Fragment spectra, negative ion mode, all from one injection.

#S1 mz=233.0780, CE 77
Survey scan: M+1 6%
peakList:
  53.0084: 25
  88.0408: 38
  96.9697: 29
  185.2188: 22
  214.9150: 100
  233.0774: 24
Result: Tentative composition C8H13N2O6-. Much of the strong signal is not assigned to this ion. Retention 12.8 min.

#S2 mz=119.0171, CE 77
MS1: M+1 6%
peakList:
  59.9675: 9
  60.9754: 13  # CHOS- (loss of C3H6O)
  76.9703: 58  # CHO2S- (loss of C3H6)
  101.0065: 11  # C4H5OS- (loss of H2O)
  119.0171: 100  # C4H7O2S- precursor
Result: Tentative composition C4H7O2S-. Retention 12.8 min.

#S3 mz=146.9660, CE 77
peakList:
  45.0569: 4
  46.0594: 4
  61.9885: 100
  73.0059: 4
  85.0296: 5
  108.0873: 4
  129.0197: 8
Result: Not annotated. Retention 12.8 min.

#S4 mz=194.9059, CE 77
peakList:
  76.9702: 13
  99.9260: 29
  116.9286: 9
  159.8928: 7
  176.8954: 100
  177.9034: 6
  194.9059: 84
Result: Reads as inorganic or metal-containing ion. Retention 12.8 min.

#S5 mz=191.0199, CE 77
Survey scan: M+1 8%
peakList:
  67.9406: 23
  71.9450: 25
  85.0296: 41  # C4H5O2-
  87.0091: 74  # C3H3O3-
  111.0090: 100  # C5H3O3- (loss of CH4O4)
  135.0663: 29
  151.1449: 22
Result: Likely Citric acid, O=C(O)CC(O)(CC(=O)O)C(=O)O or a close isomer (C6H8O7, [M-H]-). Class: Carboxylic acids and derivatives. Retention 12.9 min.
Possible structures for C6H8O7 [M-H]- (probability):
- Citric acid, O=C(O)CC(O)(CC(=O)O)C(=O)O (0.38)
- 2-[(3R)-3,5,5-trihydroxy-2-oxooxolan-3-yl]acetic acid, O=C(O)CC1(O)CC(O)(O)OC1=O (0.04)
- 2-(dioxiran-3-ylmethyl)-2-hydroxybutanedioic acid, O=C(O)CC(O)(CC1OO1)C(=O)O (0.03)
- not listed (0.55)

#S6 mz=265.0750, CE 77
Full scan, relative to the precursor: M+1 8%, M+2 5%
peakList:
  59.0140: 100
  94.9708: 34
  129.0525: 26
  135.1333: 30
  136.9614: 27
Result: The ion is C10H17O6S-. A better scan would help confirm this. Much of the strong signal is not assigned to this ion. Retention 12.9 min.

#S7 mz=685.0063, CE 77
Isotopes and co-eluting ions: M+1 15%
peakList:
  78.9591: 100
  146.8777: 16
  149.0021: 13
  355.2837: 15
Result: Reads as inorganic or metal-containing ion. Retention 12.8 min.

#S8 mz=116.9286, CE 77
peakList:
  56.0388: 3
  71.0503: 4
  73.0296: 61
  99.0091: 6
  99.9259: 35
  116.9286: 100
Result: No annotation. The spectrum may be mixed. Retention 12.9 min.

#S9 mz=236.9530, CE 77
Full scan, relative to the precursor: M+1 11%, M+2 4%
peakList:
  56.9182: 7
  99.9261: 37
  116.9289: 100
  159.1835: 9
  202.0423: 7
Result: Reads as inorganic or metal-containing ion. Retention 12.8 min.

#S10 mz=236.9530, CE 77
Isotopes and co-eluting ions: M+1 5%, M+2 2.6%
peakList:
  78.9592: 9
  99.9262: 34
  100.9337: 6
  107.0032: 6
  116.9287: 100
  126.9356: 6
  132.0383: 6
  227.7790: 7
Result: Reads as inorganic or metal-containing ion. A better scan would help confirm this. Retention 12.7 min.

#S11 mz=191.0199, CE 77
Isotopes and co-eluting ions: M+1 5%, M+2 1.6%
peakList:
  46.9474: 8
  85.0298: 31  # C4H5O2-
  87.0088: 56  # C3H3O3-
  111.0090: 100  # C5H3O3- (loss of CH4O4)
  182.1947: 8
  191.0216: 9  # C6H7O7- precursor
Result: [M-H]- of C6H8O7; a weak lead is Citric acid, O=C(O)CC(O)(CC(=O)O)C(=O)O or something close to it. Class: Carboxylic acids and derivatives. Retention 12.7 min.
Possible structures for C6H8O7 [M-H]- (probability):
- Citric acid, O=C(O)CC(O)(CC(=O)O)C(=O)O (0.43)
- not listed (0.57)

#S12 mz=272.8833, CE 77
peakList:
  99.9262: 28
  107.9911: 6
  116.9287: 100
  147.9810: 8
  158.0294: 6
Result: Reads as inorganic or metal-containing ion. Retention 12.7 min.

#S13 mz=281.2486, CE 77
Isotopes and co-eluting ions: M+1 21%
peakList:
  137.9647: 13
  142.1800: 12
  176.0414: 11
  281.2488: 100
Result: The ion is C18H33O2-. Retention 12.8 min.

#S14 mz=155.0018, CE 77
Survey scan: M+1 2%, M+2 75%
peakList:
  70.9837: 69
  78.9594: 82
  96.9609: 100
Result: Tentative composition C3H7O5S-. Retention 12.8 min.

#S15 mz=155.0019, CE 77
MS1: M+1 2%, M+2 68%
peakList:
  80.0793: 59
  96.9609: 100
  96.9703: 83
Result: Tentative composition C3H7O5S-. Retention 12.7 min.

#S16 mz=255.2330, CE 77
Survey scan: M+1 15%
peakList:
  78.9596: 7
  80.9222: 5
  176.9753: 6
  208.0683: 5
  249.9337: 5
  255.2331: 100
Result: Tentative composition C16H31O2-. Retention 12.7 min.

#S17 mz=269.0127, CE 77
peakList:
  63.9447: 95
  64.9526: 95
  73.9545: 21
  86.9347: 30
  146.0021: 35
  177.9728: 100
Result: Reads as inorganic or metal-containing ion. Retention 12.9 min.

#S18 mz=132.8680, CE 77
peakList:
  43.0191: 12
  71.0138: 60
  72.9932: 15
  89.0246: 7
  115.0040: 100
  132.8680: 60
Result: Unassigned. The spectrum may be mixed. Retention 12.8 min.

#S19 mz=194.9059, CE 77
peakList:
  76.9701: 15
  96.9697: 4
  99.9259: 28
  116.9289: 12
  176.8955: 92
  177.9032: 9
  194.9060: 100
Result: Reads as inorganic or metal-containing ion. Retention 12.9 min.

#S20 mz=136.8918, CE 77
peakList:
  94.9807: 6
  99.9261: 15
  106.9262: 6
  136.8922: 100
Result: Reads as inorganic or metal-containing ion. A better scan would help confirm this. The spectrum may be mixed. Retention 12.7 min.

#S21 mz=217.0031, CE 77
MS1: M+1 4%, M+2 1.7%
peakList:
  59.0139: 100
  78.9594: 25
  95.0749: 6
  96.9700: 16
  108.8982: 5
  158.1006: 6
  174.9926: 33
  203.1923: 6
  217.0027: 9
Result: Reads as inorganic or metal-containing ion. A better scan would help confirm this. Retention 12.8 min.

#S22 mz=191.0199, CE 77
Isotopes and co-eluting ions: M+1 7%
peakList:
  46.0288: 15
  56.9567: 16
  81.0697: 14
  85.0295: 31  # C4H5O2-
  87.0090: 52  # C3H3O3-
  111.0091: 100  # C5H3O3- (loss of CH4O4)
Result: [M-H]- of C6H8O7; best candidate, uncertain: Citric acid, O=C(O)CC(O)(CC(=O)O)C(=O)O. Retention 12.8 min.
Possible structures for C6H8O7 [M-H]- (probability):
- Citric acid, O=C(O)CC(O)(CC(=O)O)C(=O)O (0.50)
- not listed (0.50)

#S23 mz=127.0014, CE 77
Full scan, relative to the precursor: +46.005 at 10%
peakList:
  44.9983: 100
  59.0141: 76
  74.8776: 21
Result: Reads as salt cluster ion (C3H4O4Na-). Retention 12.8 min.

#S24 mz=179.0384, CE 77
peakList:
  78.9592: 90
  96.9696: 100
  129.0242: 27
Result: Tentative composition C6H11O4S-. This ion alone may not settle the call. Much of the strong signal is not assigned to this ion. The spectrum may be mixed. Retention 12.8 min.

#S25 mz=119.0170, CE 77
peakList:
  59.9676: 7
  60.9753: 15  # CHOS- (loss of C3H6O)
  76.9701: 56  # CHO2S- (loss of C3H6)
  119.0171: 100  # C4H7O2S- precursor
Result: Tentative composition C4H7O2S-. Retention 12.9 min.

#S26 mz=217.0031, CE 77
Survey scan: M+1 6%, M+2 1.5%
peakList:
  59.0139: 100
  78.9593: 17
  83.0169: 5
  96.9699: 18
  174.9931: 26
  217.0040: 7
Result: Reads as inorganic or metal-containing ion. A better scan would help confirm this. Retention 12.8 min.

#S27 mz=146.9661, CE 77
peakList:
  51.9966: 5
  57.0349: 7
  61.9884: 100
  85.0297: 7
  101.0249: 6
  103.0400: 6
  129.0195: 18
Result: Unassigned. Retention 12.8 min.

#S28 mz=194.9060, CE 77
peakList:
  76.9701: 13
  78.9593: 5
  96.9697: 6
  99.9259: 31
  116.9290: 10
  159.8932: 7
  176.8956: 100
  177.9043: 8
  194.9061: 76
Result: Reads as inorganic or metal-containing ion. Retention 12.7 min.

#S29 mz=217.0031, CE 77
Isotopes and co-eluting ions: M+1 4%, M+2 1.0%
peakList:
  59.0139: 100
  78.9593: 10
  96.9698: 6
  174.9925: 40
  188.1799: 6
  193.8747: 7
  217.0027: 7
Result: Losses from the precursor: C2H2O to 174.9925. Retention 12.9 min.

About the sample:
Organism or sample type: Escherichia coli
Acquired on: Thermo Orbitrap Exploris 240
Treatment: untreated growth control
Material: bacterial cell pellet
Time: 2 h
Strain: clinical isolate
Run details: sample source: E coli bacteria medium supernatant
Data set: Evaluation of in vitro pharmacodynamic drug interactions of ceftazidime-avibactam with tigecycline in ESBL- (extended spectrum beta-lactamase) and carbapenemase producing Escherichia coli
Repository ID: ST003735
